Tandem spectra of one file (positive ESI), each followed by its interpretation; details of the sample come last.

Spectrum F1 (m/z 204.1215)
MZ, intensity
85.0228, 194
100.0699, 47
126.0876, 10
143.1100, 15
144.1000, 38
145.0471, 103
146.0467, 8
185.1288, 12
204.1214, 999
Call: Composition C9H18NO4+; not identified further. A better scan would help confirm this. RT = 17 s

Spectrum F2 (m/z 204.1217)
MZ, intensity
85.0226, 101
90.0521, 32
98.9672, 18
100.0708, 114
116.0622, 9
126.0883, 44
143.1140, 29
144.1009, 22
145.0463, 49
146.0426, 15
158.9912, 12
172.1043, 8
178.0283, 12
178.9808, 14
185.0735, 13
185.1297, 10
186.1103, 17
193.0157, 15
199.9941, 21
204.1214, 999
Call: Composition C9H18NO4+; not identified further. RT = 16 s

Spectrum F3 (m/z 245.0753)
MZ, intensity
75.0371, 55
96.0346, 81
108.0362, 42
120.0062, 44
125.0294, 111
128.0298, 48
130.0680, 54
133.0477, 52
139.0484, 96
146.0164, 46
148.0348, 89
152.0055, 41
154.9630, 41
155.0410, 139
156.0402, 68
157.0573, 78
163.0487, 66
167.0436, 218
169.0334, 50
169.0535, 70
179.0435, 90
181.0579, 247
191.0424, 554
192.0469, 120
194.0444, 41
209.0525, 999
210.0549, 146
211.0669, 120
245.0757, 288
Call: Likely Pseudouridine, O=c1[nH]cc(C2OC(CO)C(O)C2O)c(=O)[nH]1 (C9H12N2O6, [M+H]+). RT = 16 s

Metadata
Species: Homo sapiens
Instrument: maXis
Clinical group: healthy
Material: urine
Data set: DrugMetabolism
